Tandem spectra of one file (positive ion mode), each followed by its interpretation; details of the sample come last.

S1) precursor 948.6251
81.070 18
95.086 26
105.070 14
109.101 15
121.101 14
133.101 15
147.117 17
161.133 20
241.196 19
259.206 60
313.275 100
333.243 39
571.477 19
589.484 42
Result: Fragments with one fitting formula: 161.133 C12H17+, 147.117 C11H15+, 133.101 C10H13+, 109.101 C8H13+, 105.070 C8H9+, 95.086 C7H11+, 81.070 C6H9+. No formula scored well. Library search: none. It comes off at 460 s.

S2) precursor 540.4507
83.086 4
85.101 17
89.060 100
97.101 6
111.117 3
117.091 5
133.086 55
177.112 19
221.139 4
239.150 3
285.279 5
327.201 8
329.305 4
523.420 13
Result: Fragments with one fitting formula: 133.086 C6H13O3+, 97.101 C7H13+, 89.060 C4H9O2+, 85.101 C6H13+. No formula scored well. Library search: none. It comes off at 409 s.

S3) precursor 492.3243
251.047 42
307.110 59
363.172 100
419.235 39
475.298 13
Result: Tentatively bis(2,4-ditert-butylphenyl) hydrogen phosphate, CC(C)(C)c1ccc(OP(=O)(O)Oc2ccc(C(C)(C)C)cc2C(C)(C)C)c(C(C)(C)C)c1 (C28H43O4P, [M+NH4]+). Likely class: Organic phosphoric acids and derivatives. Confidence 0.64. It comes off at 362 s.
Peaks:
- 251.047: C12H12O4P+
- 307.110: C16H20O4P+
- 363.172: C20H28O4P+
- 419.235: C24H36O4P+ loss of C4H11N
- 475.298: C28H44O4P+ loss of NH3
Ranked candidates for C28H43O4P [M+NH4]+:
- bis(2,4-ditert-butylphenyl) hydrogen phosphate, CC(C)(C)c1ccc(OP(=O)(O)Oc2ccc(C(C)(C)C)cc2C(C)(C)C)c(C(C)(C)C)c1 (0.64)
- bis(2,6-ditert-butylphenyl) hydrogen phosphate, CC(C)(C)c1cccc(C(C)(C)C)c1OP(=O)(O)Oc1c(C(C)(C)C)cccc1C(C)(C)C (0.04)
- bis(3,5-ditert-butylphenyl) hydrogen phosphate, CC(C)(C)c1cc(OP(=O)(O)Oc2cc(C(C)(C)C)cc(C(C)(C)C)c2)cc(C(C)(C)C)c1 (0.03)
- other (0.29)

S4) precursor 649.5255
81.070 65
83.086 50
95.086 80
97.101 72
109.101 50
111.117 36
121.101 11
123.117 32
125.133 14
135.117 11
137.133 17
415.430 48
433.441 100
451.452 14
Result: Ion C36H73O9+, likely [M+H]+ of C36H72O9; structure open. Likely class: Fatty Acyls. Confidence 0.99. It comes off at 396 s.
Peaks:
- 81.070: C6H9+
- 83.086: C6H11+
- 95.086: C7H11+
- 97.101: C7H13+
- 109.101: C8H13+
- 111.117: C8H15+
- 125.133: C9H17+
- 135.117: C10H15+
- 137.133: C10H17+
- 451.452: C30H59O2+
Ranked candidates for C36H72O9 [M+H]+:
- 1-(O-glucopyranosyl)-(1,3R,27S,29R)-triacontanetetrol, CC(O)CC(O)CCCCCCCCCCCCCCCCCCCCCCCC(O)CCOC1OC(CO)C(O)C(O)C1O (0.53)
- other (0.47)

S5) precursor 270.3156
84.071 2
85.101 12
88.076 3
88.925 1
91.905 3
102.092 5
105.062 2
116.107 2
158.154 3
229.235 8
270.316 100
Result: Ion formula C18H40N+; adduct and structure open. It comes off at 420 s.

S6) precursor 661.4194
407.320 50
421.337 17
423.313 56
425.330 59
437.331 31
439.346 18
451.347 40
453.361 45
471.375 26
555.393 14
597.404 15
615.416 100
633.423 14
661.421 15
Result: Neutral losses: CO to 633.423, CH2O2 + H2O to 597.404. No formula scored well. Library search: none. It comes off at 368 s.

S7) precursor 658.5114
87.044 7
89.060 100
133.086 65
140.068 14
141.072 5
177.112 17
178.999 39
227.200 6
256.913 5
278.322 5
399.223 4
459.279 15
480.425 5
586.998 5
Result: Ion C33H72NO11+, likely [M+NH4]+ of C33H68O11; structure open. Likely class: Organooxygen compounds. Confidence 0.75. It comes off at 358 s.
Peaks:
- 87.044: C4H7O2+
- 89.060: C4H9O2+
- 133.086: C6H13O3+
- 177.112: C8H17O4+
- 227.200: C14H27O2+
- 459.279: C20H43O11+
Ranked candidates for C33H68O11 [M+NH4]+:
- C13-Alcohol-10-ethoxylate, CCCCCCCCCCCCCOCCOCCOCCOCCOCCOCCOCCOCCOCCOCCO (0.22)
- CCCCCCCCCCCC(C)OCCOCCOCCOCCOCCOCCOCCOCCOCCOCCO (0.20)
- CC(C)CCCCCCCCCCOCCOCCOCCOCCOCCOCCOCCOCCOCCOCCO (0.05)
- other (0.53)

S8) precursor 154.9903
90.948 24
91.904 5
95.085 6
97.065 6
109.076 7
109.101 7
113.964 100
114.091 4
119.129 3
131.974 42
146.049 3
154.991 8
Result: Likely iron adduct ion: FeC4H7N2O+. Confidence 0.92. It comes off at 408 s.

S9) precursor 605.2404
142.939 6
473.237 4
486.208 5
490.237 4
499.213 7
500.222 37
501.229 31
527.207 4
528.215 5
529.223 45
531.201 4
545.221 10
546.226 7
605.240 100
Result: Ion C35H33N4O6+, likely [M+H]+ of C35H32N4O6; structure open. Likely class: Tetrapyrroles and derivatives. Confidence 0.86. It comes off at 420 s.
Peaks:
- 486.208: C33H28NO3+
- 500.222: C34H30NO3+
- 527.207: C33H27N4O3+ loss of C2H6O3
- 528.215: C30H30N3O6+ loss of C5H3N
- 529.223: C33H29N4O3+ loss of C2H4O3
- 531.201: C32H27N4O4+ loss of C3H6O2
- 546.226: C33H30N4O4+•
- 605.240: precursor
Ranked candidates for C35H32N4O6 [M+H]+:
- C=Cc1c(C)c2cc3nc(c4c5[nH]c(cc6nc(cc1[nH]2)C(C)=C6CC)c(C)c5C(=O)C4(O)C(=O)OC)C(C=CC(=O)O)=C3C (0.30)
- other (0.70)

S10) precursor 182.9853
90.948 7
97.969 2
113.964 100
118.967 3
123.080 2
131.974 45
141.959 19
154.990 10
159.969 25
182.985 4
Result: Likely inorganic or metal-containing ion. Confidence 0.80. It comes off at 410 s.

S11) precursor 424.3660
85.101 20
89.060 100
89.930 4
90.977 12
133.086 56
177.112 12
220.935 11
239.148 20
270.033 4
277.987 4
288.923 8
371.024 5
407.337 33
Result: [M+NH4]+ of C22H46O6; probably Laureth-5, CCCCCCCCCCCCOCCOCCOCCOCCOCCO or a near isomer. Likely class: Organooxygen compounds. Confidence 0.71. It comes off at 350 s.
Peaks:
- 85.101: C6H13+
- 239.148: C10H23O6+
- 407.337: C22H47O6+ loss of NH3
Ranked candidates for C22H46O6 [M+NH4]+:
- Laureth-5, CCCCCCCCCCCCOCCOCCOCCOCCOCCO (0.71)
- other (0.29)

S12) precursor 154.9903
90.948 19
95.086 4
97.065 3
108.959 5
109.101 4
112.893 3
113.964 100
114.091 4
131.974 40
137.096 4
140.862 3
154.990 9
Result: Likely iron adduct ion: FeC4H7N2O+. Confidence 0.92. It comes off at 377 s.

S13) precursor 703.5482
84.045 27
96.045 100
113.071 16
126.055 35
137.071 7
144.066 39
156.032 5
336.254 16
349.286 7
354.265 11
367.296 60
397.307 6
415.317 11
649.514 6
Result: Candidate ion formulas, none certain: C38H75N2O9+ 0.78. The first would be C38H74N2O9 as [M+H]+. Assuming C38H75N2O9+: fragments: 649.514 C38H69N2O6+, 415.317 C22H43N2O5+, 397.307 C22H41N2O4+, 367.296 C21H39N2O3+, 354.265 C20H36NO4+, 349.286 C21H37N2O2+, 336.254 C20H34NO3+, 144.066 C6H10NO3+, 137.071 C7H9N2O+, 126.055 C6H8NO2+, 113.071 C5H9N2O+, 96.045 C5H6NO+, 84.045 C4H6NO+. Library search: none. It comes off at 437 s.

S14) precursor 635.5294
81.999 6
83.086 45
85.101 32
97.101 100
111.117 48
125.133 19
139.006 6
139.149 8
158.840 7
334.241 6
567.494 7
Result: Fragments with one fitting formula: 139.149 C10H19+, 125.133 C9H17+, 111.117 C8H15+, 97.101 C7H13+, 85.101 C6H13+, 83.086 C6H11+. Candidate ion formulas, none certain: C45H67N2+ 0.11. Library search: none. It comes off at 436 s.

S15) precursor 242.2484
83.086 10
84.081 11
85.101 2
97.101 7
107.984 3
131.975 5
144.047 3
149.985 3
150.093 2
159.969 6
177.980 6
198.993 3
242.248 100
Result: Ion C15H32NO+, likely [M+H]+ of C15H31NO; structure open. It comes off at 435 s.

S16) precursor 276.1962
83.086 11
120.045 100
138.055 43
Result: Tentatively Menthyl anthranilate, CC1CCC(C(C)C)C(OC(=O)c2ccccc2N)C1 (C17H25NO2, [M+H]+). Likely class: Prenol lipids. Confidence 0.69. It comes off at 403 s.
Peaks:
- 83.086: C6H11+
- 120.045: C7H6NO+
- 138.055: C7H8NO2+
Ranked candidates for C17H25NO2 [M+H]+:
- Menthyl anthranilate, CC1CCC(C(C)C)C(OC(=O)c2ccccc2N)C1 (0.69)
- Citronellyl anthranilate, CC(C)=CCCC(C)CCOC(=O)c1ccccc1N (0.15)
- other (0.16)

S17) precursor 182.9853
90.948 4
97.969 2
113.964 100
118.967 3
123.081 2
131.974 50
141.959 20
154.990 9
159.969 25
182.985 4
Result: Likely inorganic or metal-containing ion. Confidence 0.80. It comes off at 434 s.

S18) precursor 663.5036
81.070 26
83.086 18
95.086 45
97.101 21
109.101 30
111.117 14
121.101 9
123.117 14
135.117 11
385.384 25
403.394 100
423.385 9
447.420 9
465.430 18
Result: Ion C36H71O10+, likely [M+H]+ of C36H70O10; structure open. Confidence 0.80. It comes off at 415 s.
Peaks:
- 81.070: C6H9+
- 83.086: C6H11+
- 95.086: C7H11+
- 97.101: C7H13+
- 109.101: C8H13+
- 111.117: C8H15+
- 135.117: C10H15+
- 423.385: C27H51O3+
- 465.430: C30H57O3+

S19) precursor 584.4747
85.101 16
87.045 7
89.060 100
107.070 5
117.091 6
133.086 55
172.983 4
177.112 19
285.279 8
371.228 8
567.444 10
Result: [M+NH4]+ of C30H62O9; a weak lead is CCCCCCCCCCCCCCOCCOCCOCCOCCOCCOCCOCCOCCO or something close to it. Likely class: Organooxygen compounds. Confidence 0.65. It comes off at 405 s.
Peaks:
- 85.101: C6H13+
- 87.045: C4H7O2+
- 89.060: C4H9O2+
- 107.070: C4H11O3+
- 117.091: C6H13O2+
- 133.086: C6H13O3+
- 177.112: C8H17O4+
- 285.279: C18H37O2+
- 371.228: C16H35O9+
Ranked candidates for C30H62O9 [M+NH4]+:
- CCCCCCCCCCCCCCOCCOCCOCCOCCOCCOCCOCCOCCO (0.65)
- other (0.35)

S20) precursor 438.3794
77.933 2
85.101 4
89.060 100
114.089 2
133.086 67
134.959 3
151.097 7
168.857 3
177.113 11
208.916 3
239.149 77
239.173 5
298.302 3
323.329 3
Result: Ion C23H52NO6+, likely [M+NH4]+ of C23H48O6; structure open. Likely class: Organooxygen compounds. Confidence 0.88. It comes off at 371 s.
Peaks:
- 151.097: C6H15O4+
- 239.149: C10H23O6+
Ranked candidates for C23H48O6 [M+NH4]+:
- 2-[2-[2-[2-(2-tridecoxyethoxy)ethoxy]ethoxy]ethoxy]ethanol, CCCCCCCCCCCCCOCCOCCOCCOCCOCCO (0.20)
- CCCCCCCCCCCC(C)OCCOCCOCCOCCOCCO (in silico) (0.11)
- other (0.69)

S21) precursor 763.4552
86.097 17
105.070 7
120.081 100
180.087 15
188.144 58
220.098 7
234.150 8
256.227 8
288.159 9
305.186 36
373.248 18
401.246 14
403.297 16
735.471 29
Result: Fragments with one fitting formula: 120.081 C8H10N+, 105.070 C8H9+, 86.097 C5H12N+. No formula scored well. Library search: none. It comes off at 450 s.

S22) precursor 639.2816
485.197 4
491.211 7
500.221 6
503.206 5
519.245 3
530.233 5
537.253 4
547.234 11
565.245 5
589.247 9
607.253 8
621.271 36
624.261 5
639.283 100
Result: Ion C36H39N4O7+, likely [M+H]+ of C36H38N4O7; structure open. Likely class: Tetrapyrroles and derivatives. Confidence 0.80. It comes off at 451 s.
Peaks:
- 485.197: C30H29O6+
- 491.211: C35H27N2O+
- 503.206: C30H31O7+
- 530.233: C35H32NO4+
- 537.253: C34H35NO5+•
- 547.234: C33H31N4O4+ loss of C3H8O3
- 565.245: C33H33N4O5+ loss of C3H6O2
- 589.247: C35H33N4O5+ loss of CH6O2
- 621.271: C36H37N4O6+ loss of H2O
- 624.261: C35H36N4O7+•
- 639.283: precursor
Ranked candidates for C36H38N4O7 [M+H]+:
- C=Cc1c2[nH]c(c1C)C=C1NC(=C3c4[nH]c(c(CO)c4C(=O)C3C(=O)OC)C=c3[nH]c(c(C=O)c3CC)=C2)C(CCC(=O)OC)C1C (0.30)
- C=Cc1c2[nH]c(c1CO)C=C1NC(=C3c4[nH]c(c(C)c4C(=O)C3C(=O)OC)C=c3[nH]c(c(C=O)c3CC)=C2)C(CCC(=O)OC)C1C (0.27)
- other (0.43)

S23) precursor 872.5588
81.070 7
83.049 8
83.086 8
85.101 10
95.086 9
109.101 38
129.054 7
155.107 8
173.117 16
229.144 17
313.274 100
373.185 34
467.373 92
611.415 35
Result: Fragments with one fitting formula: 155.107 C9H15O2+, 129.054 C6H9O3+, 109.101 C8H13+, 95.086 C7H11+, 85.101 C6H13+, 83.086 C6H11+, 83.049 C5H7O+, 81.070 C6H9+. No formula scored well. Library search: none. It comes off at 376 s.

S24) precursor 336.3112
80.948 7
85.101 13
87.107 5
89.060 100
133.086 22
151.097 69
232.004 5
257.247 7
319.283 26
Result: [M+NH4]+ of C18H38O4; a weak lead is Triethylene Glycol Monododecyl Ether, CCCCCCCCCCCCOCCOCCOCCO or something close to it. Likely class: Organooxygen compounds. Confidence 0.62. It comes off at 354 s.
Peaks:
- 85.101: C6H13+
- 151.097: C6H15O4+
- 257.247: C16H33O2+ loss of C2H9NO2
- 319.283: C18H39O4+ loss of NH3
Ranked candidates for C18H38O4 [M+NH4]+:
- Triethylene Glycol Monododecyl Ether, CCCCCCCCCCCCOCCOCCOCCO (0.62)
- 2-[2-[2-(10-methylundecoxy)ethoxy]ethoxy]ethanol, CC(C)CCCCCCCCCOCCOCCOCCO (0.06)
- 2-[2-[2-(3-methylundecoxy)ethoxy]ethoxy]ethanol, CCCCCCCCC(C)CCOCCOCCOCCO (0.05)
- 2-[2-[2-(9-methylundecoxy)ethoxy]ethoxy]ethanol, CCC(C)CCCCCCCCOCCOCCOCCO (0.04)
- 2-[2-[2-(5-methylundecoxy)ethoxy]ethoxy]ethanol, CCCCCCC(C)CCCCOCCOCCOCCO (0.03)
- other (0.20)

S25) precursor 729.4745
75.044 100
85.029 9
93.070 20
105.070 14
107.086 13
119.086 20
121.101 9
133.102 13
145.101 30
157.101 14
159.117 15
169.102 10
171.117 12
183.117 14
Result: Ion formula probably C46H65O7+. Confidence 0.81. It comes off at 375 s.
Peaks:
- 75.044: C3H7O2+
- 85.029: C4H5O2+
- 93.070: C7H9+
- 105.070: C8H9+
- 107.086: C8H11+
- 119.086: C9H11+
- 133.102: C10H13+
- 145.101: C11H13+
- 157.101: C12H13+
- 159.117: C12H15+
- 169.102: C13H13+
- 171.117: C13H15+
- 183.117: C14H15+

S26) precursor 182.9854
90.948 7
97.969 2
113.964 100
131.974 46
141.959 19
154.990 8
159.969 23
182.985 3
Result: Likely inorganic or metal-containing ion. Confidence 0.80. It comes off at 362 s.

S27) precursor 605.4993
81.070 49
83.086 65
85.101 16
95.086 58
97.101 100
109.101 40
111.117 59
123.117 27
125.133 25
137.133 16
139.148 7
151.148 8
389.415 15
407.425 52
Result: [M+H]+ of C34H68O8; a weak lead is CC(O)CCCCCCCCCCCCCCCCCCCCCCCC(O)CCOC1OC(CO)C(O)C(O)C1O or something close to it. Likely class: Fatty Acyls. Confidence 0.55. It comes off at 430 s.
Peaks:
- 81.070: C6H9+
- 83.086: C6H11+
- 85.101: C6H13+
- 95.086: C7H11+
- 97.101: C7H13+
- 109.101: C8H13+
- 111.117: C8H15+
- 125.133: C9H17+
- 137.133: C10H17+
- 139.148: C10H19+
- 151.148: C11H19+
- 407.425: C28H55O+
Ranked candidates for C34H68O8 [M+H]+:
- CC(O)CCCCCCCCCCCCCCCCCCCCCCCC(O)CCOC1OC(CO)C(O)C(O)C1O (0.55)
- CC(CCCCCCCCCCCCCCCCCCCCCCCC(O)CCO)OC1OC(CO)C(O)C(O)C1O (in silico) (0.03)
- other (0.42)

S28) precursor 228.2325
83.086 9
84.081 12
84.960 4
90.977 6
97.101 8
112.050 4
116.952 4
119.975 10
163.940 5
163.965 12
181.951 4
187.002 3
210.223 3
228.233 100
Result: Ion formula probably C14H30NO+. It comes off at 418 s.

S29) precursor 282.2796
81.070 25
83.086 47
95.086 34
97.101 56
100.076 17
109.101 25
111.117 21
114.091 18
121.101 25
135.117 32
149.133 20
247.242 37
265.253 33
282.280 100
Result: Tentatively the lipid FA 18:1 amide (C18H35NO, [M+H]+). Confidence 0.52. It comes off at 409 s.
Peaks:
- 81.070: C6H9+
- 83.086: C6H11+
- 95.086: C7H11+
- 97.101: C7H13+
- 100.076: C5H10NO+
- 109.101: C8H13+
- 111.117: C8H15+
- 114.091: C6H12NO+
- 135.117: C10H15+
- 149.133: C11H17+
- 247.242: C18H31+ loss of H2O + NH3
- 265.253: C18H33O+ loss of NH3
- 282.280: precursor

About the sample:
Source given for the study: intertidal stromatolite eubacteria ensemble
Acquired on: Q Exactive
Preparation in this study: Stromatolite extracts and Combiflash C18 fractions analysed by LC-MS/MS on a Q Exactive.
Study design: Stromatolite samples from an intertidal pool were profiled by LC-MS/MS for natural products. Four subsamples (flags) were extracted, and one bulk extract was separated into C18 flash chromatography fractions.
Run details: setting: intertidal pool
Data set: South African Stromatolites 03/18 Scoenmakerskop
